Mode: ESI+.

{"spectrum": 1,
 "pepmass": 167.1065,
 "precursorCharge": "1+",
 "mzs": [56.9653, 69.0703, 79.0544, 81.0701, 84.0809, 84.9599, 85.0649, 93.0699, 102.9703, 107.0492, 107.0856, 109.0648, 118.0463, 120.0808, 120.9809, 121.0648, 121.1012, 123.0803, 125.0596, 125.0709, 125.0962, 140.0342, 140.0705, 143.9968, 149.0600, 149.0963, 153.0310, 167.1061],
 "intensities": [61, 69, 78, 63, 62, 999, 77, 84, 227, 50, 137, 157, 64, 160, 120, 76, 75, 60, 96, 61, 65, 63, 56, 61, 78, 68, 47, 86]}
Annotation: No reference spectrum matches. No confident formula. Mass differences fit C2H4O2 to 107.0856. By mass alone: 120.0808 C8H10N+, 107.0856 C8H11+, 93.0699 C7H9+, 81.0701 C6H9+, 79.0544 C6H7+, 69.0703 C5H9+. Commonly read as 120.0808 (phenylalanine immonium), though other structures fit. Elutes at 54 s.

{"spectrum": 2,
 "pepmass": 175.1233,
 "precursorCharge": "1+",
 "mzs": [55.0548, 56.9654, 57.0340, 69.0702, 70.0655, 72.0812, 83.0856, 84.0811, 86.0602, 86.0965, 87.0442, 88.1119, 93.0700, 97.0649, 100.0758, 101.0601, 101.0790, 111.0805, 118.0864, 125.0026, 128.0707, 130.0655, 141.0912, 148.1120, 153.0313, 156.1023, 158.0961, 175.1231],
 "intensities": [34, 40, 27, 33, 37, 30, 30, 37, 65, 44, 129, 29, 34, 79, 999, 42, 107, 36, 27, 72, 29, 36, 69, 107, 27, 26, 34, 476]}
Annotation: The ion is C11H15N2+. A better scan would help confirm this. Elutes at 55 s.

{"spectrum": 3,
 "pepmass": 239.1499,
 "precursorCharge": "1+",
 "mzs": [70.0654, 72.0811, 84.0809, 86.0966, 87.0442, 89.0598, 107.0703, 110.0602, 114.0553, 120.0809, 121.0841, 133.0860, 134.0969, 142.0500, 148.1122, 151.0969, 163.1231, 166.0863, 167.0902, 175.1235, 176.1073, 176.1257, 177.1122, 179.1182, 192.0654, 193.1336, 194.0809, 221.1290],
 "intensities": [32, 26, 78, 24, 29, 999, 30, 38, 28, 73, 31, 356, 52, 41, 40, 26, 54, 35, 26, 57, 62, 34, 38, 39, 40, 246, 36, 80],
 "ann": ["", "", "", "", "", "C4H9O2+", "", "", "", "", "", "", "", "", "", "", "", "", "", "", "", "", "", "", "", "", "", ""]}
Annotation: Tentatively pentaethylene glycol, OCCOCCOCCOCCOCCO or a related isomer (C10H22O6, [M+H]+). A better scan would help confirm this. Elutes at 56 s.
Possible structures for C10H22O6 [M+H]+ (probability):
- 32% pentaethylene glycol, OCCOCCOCCOCCOCCO
- 4% 4-[2-[2-(2-hydroxyethoxy)ethoxy]ethoxy]butane-1,3-diol, OCCOCCOCCOCC(O)CCO
- 64% other

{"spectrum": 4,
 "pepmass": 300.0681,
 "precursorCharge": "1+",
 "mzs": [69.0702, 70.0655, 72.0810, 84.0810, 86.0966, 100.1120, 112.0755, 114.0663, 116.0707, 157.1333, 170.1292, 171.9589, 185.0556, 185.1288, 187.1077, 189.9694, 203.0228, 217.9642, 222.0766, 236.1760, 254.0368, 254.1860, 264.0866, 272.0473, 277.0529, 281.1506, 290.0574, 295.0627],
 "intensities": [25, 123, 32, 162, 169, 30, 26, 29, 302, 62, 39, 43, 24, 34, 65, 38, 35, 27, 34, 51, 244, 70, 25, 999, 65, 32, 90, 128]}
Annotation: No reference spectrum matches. No confident formula. By mass alone: 116.0707 C5H10NO2+, 86.0966 C5H12N+, 84.0810 C5H10N+, 70.0655 C4H8N+. Commonly read as 86.0966 (leucine or isoleucine immonium), 84.0810 (lysine or pipecolate immonium), though other structures fit. Elutes at 56 s.

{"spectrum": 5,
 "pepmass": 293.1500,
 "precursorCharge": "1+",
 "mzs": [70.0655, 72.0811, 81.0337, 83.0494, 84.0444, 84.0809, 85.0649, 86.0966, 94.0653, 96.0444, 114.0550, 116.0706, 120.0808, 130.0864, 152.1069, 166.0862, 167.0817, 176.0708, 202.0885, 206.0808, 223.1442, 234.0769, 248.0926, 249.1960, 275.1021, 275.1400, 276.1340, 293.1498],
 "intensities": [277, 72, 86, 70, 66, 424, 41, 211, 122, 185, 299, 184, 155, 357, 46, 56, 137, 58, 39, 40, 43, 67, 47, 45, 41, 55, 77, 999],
 "ann": ["C4H8N+", "C4H10N+", "C5H5O+", "C5H7O+", "C4H6NO+", "C5H10N+", "C5H9O+", "C5H12N+", "C6H8N+", "C5H6NO+", "C5H8NO2+", "C5H10NO2+", "C8H10N+", "C6H12NO2+", "C9H14NO+", "C9H12NO2+", "C8H11N2O2+", "C10H10NO2+", "", "C11H12NO3+", "C12H19N2O2+", "C12H12NO4+", "C13H14NO4+", "", "", "C15H19N2O3+", "", "C15H21N2O4+ precursor"]}
Annotation: Best ion formula, uncertain: C15H21N2O4+. Class: Carboxylic acids and derivatives. Elutes at 57 s.

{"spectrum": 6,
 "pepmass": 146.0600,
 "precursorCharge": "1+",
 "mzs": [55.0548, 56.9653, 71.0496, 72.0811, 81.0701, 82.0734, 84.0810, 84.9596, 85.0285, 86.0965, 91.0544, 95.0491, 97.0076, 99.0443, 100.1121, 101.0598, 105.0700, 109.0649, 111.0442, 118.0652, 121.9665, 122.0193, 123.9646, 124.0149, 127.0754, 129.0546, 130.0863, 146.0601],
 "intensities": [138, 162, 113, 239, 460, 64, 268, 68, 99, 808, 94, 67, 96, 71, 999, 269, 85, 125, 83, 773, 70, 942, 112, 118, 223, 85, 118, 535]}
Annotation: The ion is C9H8NO+. A better scan would help confirm this. Some main peaks are unassigned, so the spectrum may be mixed. Elutes at 58 s.

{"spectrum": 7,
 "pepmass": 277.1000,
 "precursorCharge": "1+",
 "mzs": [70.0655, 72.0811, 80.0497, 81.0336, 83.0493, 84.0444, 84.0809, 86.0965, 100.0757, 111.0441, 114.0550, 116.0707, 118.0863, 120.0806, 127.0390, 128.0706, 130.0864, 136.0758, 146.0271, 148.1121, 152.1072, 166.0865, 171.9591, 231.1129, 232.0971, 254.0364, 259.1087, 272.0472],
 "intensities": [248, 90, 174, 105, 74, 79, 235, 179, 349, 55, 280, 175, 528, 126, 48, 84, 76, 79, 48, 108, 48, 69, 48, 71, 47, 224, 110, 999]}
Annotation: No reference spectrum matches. No confident formula. By mass alone: 148.1121 C10H14N+, 120.0806 C8H10N+, 118.0863 C5H12NO2+, 116.0707 C5H10NO2+, 114.0550 C5H8NO2+, 86.0965 C5H12N+, 84.0809 C5H10N+, 84.0444 C4H6NO+, 80.0497 C5H6N+, 72.0811 C4H10N+, 70.0655 C4H8N+. Commonly read as 86.0965 (leucine or isoleucine immonium), 84.0809 (lysine or pipecolate immonium), 70.0655 (proline immonium), though other structures fit. Elutes at 59 s.

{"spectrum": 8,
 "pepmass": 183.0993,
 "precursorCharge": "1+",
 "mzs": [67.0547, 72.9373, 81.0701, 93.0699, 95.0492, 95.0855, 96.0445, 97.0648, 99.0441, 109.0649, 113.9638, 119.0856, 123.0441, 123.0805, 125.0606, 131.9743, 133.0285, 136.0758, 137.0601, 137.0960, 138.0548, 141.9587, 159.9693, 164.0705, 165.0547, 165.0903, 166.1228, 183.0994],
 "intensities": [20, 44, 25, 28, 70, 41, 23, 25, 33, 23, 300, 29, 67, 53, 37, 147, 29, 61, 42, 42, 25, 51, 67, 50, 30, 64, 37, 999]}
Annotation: Best ion formula, uncertain: C6H11N6O+. A better scan would help confirm this. Elutes at 60 s.

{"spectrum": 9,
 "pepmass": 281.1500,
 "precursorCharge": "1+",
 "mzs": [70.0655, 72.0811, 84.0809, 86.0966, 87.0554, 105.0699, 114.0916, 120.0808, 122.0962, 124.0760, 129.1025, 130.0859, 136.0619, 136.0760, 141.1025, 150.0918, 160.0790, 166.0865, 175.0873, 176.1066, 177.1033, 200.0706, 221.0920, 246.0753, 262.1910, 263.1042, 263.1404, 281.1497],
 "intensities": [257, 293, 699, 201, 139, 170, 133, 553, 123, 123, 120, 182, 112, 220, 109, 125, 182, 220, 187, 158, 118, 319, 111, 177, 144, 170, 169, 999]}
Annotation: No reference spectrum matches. Ranked ion formulas (unconfirmed): C14H21N2O4+ (score 0.89, explains 83%). The first would be C14H20N2O4 as [M+H]+. Assuming C14H21N2O4+: fragment formulas: 263.1404 C14H19N2O3+, 221.0920 C11H13N2O3+, 200.0706 C12H10NO2+, 177.1033 C10H13N2O+, 176.1066 C11H14NO+, 175.0873 C10H11N2O+, 166.0865 C9H12NO2+, 150.0918 C9H12NO+, 141.1025 C7H13N2O+, 136.0760 C8H10NO+, 130.0859 C6H12NO2+, 129.1025 C6H13N2O+, 124.0760 C7H10NO+, 122.0962 C8H12N+, 120.0808 C8H10N+, 114.0916 C6H12NO+, 105.0699 C8H9+, 87.0554 C3H7N2O+, 86.0966 C5H12N+, 84.0809 C5H10N+, 72.0811 C4H10N+, 70.0655 C4H8N+. Mass differences fit H2O to 263.1404. Elutes at 60 s.

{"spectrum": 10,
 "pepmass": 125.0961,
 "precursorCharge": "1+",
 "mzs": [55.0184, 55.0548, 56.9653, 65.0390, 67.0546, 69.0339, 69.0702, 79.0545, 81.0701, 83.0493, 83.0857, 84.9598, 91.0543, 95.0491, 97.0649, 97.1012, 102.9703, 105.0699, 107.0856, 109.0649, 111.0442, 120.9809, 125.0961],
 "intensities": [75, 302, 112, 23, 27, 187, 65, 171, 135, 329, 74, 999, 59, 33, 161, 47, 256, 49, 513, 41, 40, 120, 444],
 "ann": ["C3H3O+", "C4H7+", "", "", "", "C4H5O+", "C5H9+", "C6H7+", "C6H9+", "C5H7O+", "C6H11+", "", "C7H7+", "", "C6H9O+", "C7H13+", "", "", "C8H11+", "C7H9O+", "", "", "C8H13O+ precursor"]}
Annotation: Likely formula C8H12O ([M+H]+, ion C8H13O+). Elutes at 61 s.
Possible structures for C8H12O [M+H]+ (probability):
- 4% 3,5-Dimethyl-2-cyclohexen-1-one, CC1=CC(=O)CC(C)C1
- 4% 3,4-dimethylcyclohex-2-en-1-one, CC1=CC(=O)CCC1C
- 4% 2,5-dimethylcyclohex-2-en-1-one, CC1=CCC(C)CC1=O
- 88% other

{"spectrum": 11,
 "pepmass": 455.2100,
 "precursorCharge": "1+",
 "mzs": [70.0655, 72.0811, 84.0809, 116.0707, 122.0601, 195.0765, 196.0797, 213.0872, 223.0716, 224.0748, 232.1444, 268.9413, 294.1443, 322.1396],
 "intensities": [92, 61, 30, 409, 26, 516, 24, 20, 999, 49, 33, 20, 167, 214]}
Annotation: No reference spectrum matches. No confident formula. By mass alone: 116.0707 C5H10NO2+, 72.0811 C4H10N+, 70.0655 C4H8N+. Elutes at 61 s.

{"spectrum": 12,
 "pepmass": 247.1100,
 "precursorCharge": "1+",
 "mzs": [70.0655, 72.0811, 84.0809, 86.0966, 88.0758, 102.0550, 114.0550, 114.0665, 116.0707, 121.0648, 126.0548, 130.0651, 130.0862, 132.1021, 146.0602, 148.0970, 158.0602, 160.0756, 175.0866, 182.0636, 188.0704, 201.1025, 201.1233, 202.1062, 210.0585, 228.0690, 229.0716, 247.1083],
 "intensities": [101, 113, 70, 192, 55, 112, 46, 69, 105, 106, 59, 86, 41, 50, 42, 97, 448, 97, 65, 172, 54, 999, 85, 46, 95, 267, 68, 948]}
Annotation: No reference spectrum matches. No confident formula. By mass alone: 148.0970 C6H14NO3+, 116.0707 C5H10NO2+, 102.0550 C4H8NO2+, 88.0758 C4H10NO+, 86.0966 C5H12N+, 84.0809 C5H10N+, 72.0811 C4H10N+, 70.0655 C4H8N+. Commonly read as 86.0966 (leucine or isoleucine immonium), though other structures fit. Elutes at 61 s.

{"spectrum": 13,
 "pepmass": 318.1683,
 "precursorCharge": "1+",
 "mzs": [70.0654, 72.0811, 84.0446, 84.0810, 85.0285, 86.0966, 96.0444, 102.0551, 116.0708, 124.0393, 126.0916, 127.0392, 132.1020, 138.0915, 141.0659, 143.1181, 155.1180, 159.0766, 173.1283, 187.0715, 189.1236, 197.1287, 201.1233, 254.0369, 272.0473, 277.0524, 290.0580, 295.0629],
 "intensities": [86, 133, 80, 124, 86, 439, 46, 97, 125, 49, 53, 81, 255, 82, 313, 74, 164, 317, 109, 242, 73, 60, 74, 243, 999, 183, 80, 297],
 "ann": ["C4H8N+", "C4H10N+", "C4H6NO+", "C5H10N+", "C4H5O2+", "C5H12N+", "C5H6NO+", "C4H8NO2+", "C5H10NO2+", "C6H6NO2+", "C7H12NO+", "C6H7O3+", "C6H14NO2+", "C8H12NO+", "C6H9N2O2+", "C7H15N2O+", "C8H15N2O+", "C6H11N2O3+", "C8H17N2O2+", "C7H11N2O4+", "C8H17N2O3+", "C10H17N2O2+", "C9H17N2O3+", "", "", "", "", ""]}
Annotation: Likely formula C13H23N3O6 ([M+H]+, ion C13H24N3O6+). A better scan would help confirm this. Elutes at 62 s.

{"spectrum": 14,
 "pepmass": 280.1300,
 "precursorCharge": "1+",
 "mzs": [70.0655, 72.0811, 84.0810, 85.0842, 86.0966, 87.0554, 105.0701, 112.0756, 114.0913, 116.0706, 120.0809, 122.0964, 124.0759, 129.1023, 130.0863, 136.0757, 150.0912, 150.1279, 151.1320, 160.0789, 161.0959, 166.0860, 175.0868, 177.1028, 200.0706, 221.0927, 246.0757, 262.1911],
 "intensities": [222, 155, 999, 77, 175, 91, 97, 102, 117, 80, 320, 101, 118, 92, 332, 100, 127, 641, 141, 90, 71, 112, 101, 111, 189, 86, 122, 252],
 "ann": ["C4H8N+", "C4H10N+", "C5H10N+", "", "C5H12N+", "C3H7N2O+", "C8H9+", "C6H10NO+", "C6H12NO+", "C5H10NO2+", "C8H10N+", "C8H12N+", "C7H10NO+", "C6H13N2O+", "C6H12NO2+", "C8H10NO+", "C9H12NO+", "C10H16N+", "", "", "C11H13O+", "C9H12NO2+", "C10H11N2O+", "C10H13N2O+", "C12H10NO2+", "C11H13N2O3+", "", ""]}
Annotation: Tentatively asparaginyl-phenylalanine, NC(=O)CC(N)C(=O)NC(Cc1ccccc1)C(=O)O or a related isomer (C13H17N3O4, [M+H]+). A better scan would help confirm this. Elutes at 63 s.
Possible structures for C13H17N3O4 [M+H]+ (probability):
- 67% asparaginyl-phenylalanine, NC(=O)CC(N)C(=O)NC(Cc1ccccc1)C(=O)O
- 33% other

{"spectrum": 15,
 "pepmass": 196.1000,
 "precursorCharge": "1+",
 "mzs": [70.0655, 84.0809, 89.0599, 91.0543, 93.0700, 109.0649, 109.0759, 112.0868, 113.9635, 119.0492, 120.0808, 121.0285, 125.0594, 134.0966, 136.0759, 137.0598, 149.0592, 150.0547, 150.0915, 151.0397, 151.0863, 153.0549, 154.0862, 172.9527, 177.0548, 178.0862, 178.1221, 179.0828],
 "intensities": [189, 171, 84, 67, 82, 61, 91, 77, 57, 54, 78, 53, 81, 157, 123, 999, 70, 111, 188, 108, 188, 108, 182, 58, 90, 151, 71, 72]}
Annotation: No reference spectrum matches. No confident formula. By mass alone: 89.0599 C4H9O2+. Elutes at 63 s.

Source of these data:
Species: Homo sapiens
Mass spectrometer: Q Exactive
Study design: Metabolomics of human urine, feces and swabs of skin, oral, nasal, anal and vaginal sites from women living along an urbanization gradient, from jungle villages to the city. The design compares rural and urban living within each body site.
Clinical group: healthy
Extract: ethanol-water (9:1)
Material: feces
Method: C18 positive ESI, Q Exactive
Study: Amerindians UrbanizationGradient
Accession: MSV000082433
